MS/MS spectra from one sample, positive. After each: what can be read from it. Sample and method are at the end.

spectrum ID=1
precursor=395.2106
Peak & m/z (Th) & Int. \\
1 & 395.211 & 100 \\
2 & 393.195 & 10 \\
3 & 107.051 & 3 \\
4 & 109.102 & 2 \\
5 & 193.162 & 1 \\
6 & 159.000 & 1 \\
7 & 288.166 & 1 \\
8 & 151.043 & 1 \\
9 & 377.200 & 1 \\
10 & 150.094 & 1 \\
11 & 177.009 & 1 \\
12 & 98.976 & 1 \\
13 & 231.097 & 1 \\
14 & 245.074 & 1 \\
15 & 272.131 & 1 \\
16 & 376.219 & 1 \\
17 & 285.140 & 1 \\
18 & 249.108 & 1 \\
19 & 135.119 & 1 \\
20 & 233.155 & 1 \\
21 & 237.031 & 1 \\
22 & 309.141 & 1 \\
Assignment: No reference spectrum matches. No formula scored well. Losses from the precursor: H2O to 377.200. Small ions: 109.102 C8H13+. Eluted at 214 s.

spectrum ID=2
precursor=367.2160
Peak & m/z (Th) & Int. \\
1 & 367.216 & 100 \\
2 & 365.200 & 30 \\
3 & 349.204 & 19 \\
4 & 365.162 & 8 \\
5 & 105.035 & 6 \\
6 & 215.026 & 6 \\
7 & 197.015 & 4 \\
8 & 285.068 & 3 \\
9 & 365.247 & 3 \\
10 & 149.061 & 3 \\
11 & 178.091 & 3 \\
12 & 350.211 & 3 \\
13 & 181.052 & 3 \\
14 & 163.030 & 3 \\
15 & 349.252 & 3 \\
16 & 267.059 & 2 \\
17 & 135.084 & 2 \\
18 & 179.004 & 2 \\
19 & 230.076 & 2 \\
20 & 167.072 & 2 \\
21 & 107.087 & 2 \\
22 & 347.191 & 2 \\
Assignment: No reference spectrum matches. Ranked ion formulas (unconfirmed): C18H31N4O2S+ (score 0.15, explains 68%). Losses from the precursor: H2O to 349.204. Small ions: 107.087 C8H11+. Eluted at 219 s.

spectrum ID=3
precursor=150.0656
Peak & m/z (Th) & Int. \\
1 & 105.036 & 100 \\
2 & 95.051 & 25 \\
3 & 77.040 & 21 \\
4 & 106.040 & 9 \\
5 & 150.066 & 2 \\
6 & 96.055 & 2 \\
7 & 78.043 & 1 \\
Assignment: Tentative composition C7H8N3O+. A better scan would help confirm this. Much of the strong signal is not assigned to this ion. Eluted at 220 s.

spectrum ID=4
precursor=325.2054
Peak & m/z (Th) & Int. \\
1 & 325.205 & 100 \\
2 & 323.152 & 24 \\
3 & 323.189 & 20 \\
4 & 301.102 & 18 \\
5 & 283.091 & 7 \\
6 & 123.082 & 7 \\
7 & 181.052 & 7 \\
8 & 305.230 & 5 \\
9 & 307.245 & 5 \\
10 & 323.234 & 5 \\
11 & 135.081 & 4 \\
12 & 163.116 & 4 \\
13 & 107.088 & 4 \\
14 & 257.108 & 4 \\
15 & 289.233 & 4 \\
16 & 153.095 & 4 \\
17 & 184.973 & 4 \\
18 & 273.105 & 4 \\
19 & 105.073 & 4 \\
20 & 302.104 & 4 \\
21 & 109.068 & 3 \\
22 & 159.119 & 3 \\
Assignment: Likely metal adduct ion. Eluted at 225 s.

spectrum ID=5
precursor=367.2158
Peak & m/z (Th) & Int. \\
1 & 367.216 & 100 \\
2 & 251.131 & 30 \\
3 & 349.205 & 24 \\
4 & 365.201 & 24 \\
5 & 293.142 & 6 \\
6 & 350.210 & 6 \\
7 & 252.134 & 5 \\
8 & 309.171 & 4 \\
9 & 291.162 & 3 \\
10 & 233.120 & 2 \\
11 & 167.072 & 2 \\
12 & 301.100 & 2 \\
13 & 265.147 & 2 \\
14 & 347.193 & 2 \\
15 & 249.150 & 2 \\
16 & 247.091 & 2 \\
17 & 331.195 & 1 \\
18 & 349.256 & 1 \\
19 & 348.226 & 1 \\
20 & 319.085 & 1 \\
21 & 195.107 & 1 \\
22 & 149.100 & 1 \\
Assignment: Tentative composition C20H31O6+. Eluted at 227 s.
Assigned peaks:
233.120: C14H17O3+
249.150: C15H21O3+
251.131: C14H19O4+
265.147: C15H21O4+
291.162: C17H23O4+ loss of C3H8O2
293.142: C16H21O5+ loss of C4H10O
309.171: C17H25O5+ loss of C3H6O
349.205: C20H29O5+ loss of H2O
367.216: C20H31O6+ precursor

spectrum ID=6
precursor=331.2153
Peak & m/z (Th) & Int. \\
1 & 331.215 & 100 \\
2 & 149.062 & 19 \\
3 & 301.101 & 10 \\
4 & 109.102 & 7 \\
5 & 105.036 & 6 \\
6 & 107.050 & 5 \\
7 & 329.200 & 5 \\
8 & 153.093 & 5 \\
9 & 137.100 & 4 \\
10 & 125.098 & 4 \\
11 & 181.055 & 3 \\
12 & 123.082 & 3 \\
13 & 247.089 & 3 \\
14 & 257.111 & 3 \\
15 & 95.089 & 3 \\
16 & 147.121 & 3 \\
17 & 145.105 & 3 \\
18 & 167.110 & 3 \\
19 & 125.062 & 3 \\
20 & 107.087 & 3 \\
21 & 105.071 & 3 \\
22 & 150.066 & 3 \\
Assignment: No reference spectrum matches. No formula scored well. Small ions: 123.082 C8H11O+, 109.102 C8H13+, 107.087 C8H11+. Eluted at 227 s.

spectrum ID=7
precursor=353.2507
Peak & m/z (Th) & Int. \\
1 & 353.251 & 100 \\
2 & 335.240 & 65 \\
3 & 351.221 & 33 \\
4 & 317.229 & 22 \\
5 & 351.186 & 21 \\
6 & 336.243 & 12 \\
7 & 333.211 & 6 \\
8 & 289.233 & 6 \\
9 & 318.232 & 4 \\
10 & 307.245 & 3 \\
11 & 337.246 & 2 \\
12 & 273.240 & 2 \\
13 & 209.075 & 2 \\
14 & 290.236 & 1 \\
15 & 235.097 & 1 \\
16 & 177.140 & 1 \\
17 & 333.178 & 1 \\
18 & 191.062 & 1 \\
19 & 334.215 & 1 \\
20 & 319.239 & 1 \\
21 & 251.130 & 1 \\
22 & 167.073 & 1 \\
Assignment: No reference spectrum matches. No formula scored well. Losses from the precursor: H2O to 335.240, 2 H2O to 317.229. Eluted at 228 s.

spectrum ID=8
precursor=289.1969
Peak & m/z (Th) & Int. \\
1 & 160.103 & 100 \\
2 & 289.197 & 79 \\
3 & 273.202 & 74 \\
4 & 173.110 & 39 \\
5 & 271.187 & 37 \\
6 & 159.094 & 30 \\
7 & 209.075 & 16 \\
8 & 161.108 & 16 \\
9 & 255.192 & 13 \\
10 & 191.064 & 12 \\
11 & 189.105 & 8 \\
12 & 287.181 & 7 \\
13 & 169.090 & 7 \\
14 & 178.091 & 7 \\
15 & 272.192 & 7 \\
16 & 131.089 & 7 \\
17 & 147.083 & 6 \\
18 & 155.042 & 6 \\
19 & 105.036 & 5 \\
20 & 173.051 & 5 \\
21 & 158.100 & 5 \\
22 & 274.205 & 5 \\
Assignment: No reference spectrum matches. Ranked ion formulas (unconfirmed): C14H29N2O2S+ (score 0.31, explains 79%). Losses from the precursor: H2O to 271.187. Eluted at 231 s.

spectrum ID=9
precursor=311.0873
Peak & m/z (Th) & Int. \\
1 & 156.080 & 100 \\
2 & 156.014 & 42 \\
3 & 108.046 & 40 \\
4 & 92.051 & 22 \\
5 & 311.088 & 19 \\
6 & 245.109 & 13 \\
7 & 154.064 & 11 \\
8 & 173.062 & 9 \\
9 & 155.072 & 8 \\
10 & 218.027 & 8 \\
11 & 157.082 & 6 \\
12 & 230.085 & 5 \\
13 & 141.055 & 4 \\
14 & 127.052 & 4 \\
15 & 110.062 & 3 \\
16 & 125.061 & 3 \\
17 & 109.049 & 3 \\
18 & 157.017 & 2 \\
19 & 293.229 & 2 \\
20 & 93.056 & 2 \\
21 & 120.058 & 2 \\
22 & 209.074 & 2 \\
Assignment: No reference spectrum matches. Ranked ion formulas (unconfirmed): C13H15N2O7+ (score 0.56, explains 85%). Top candidate: [M+H]+ of C13H14N2O7. Under C13H15N2O7+: assigned ions: 218.027 C7H8NO7+, 173.062 C11H9O2+, 156.080 C11H10N+, 156.014 C2H6NO7+, 155.072 C8H11O3+, 154.064 C11H8N+, 141.055 C7H9O3+, 108.046 C6H6NO+, 92.051 C6H6N+. Eluted at 231 s.

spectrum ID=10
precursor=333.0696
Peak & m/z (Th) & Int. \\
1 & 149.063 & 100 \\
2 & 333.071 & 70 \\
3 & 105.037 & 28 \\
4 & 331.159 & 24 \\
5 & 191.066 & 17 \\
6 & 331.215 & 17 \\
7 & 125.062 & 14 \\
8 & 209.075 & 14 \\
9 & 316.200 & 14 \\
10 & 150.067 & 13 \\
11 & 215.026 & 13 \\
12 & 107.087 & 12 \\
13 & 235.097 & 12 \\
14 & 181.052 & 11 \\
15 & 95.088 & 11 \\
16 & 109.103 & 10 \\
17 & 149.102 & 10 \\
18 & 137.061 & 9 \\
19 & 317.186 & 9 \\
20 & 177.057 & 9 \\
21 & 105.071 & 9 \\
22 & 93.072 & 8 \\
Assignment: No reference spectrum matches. No formula scored well. Small ions: 109.103 C8H13+, 107.087 C8H11+. Eluted at 232 s.

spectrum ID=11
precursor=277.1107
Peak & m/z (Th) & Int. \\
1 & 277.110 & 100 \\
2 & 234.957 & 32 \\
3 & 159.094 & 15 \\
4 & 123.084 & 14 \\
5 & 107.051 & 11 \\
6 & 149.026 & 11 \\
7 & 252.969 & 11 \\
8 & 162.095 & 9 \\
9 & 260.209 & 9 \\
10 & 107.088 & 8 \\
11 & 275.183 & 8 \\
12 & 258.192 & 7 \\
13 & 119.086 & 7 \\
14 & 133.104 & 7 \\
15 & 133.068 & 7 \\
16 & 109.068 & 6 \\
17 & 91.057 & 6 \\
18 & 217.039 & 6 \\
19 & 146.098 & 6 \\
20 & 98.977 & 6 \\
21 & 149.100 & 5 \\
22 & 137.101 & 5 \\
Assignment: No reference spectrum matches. No formula scored well. Eluted at 235 s.

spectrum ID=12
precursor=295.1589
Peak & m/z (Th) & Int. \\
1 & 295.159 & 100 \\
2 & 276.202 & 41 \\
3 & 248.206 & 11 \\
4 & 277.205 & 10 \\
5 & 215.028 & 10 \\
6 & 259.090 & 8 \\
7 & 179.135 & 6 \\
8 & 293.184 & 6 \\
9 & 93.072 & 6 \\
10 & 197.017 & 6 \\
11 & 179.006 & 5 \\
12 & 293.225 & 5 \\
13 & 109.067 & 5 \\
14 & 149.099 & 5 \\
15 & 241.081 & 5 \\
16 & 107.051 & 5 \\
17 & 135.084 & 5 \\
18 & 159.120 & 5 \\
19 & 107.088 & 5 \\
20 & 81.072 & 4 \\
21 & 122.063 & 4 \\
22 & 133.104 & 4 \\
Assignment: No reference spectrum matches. No formula scored well. Losses from the precursor: C6H10O4 to 149.099. Small ions: 93.072 C7H9+. Eluted at 237 s.

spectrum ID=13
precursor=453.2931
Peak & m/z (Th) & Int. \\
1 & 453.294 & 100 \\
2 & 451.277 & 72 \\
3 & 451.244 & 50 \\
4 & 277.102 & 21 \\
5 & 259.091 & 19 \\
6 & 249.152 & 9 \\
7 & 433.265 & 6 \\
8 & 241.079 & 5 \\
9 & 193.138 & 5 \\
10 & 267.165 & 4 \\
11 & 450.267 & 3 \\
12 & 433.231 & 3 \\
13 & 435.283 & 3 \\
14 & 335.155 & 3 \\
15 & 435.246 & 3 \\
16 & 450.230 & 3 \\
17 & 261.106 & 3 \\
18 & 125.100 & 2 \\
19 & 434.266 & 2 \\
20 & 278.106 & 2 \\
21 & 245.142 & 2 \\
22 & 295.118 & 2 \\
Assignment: Tentative composition C27H42NaO4+. This ion alone may not settle the call. Much of the strong signal is not assigned to this ion. Eluted at 239 s.

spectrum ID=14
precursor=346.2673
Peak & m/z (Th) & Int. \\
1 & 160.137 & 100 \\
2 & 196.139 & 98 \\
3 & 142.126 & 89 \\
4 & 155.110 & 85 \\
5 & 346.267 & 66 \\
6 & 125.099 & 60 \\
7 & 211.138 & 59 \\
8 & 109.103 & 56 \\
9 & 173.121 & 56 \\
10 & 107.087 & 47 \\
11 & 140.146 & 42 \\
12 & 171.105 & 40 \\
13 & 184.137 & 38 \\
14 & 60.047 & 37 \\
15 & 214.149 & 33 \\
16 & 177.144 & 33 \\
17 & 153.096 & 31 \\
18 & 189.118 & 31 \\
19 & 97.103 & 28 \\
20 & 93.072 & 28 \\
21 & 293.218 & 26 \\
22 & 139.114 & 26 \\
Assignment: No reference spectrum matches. No formula scored well. Small ions: 107.087 C8H11+, 97.103 C7H13+. Eluted at 240 s.

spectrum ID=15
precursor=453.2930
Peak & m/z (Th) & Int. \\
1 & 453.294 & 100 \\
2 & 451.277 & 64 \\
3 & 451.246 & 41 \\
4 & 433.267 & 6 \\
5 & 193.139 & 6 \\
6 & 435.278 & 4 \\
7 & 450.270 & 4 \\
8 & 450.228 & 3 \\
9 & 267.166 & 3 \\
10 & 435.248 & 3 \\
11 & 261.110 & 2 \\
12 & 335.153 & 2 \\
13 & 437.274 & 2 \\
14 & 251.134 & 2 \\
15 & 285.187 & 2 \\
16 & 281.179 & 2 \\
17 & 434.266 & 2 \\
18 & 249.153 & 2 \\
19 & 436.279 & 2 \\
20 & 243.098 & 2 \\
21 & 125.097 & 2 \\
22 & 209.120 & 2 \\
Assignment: Tentative composition C27H42NaO4+. This ion alone may not settle the call. Eluted at 241 s.

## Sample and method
Species: Homo sapiens
MS platform: impact
Preparation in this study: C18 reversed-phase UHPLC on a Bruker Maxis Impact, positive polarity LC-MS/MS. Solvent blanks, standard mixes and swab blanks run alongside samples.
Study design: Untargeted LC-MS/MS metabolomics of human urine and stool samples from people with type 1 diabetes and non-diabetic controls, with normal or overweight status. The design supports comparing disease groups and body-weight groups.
Material: Urine
Method: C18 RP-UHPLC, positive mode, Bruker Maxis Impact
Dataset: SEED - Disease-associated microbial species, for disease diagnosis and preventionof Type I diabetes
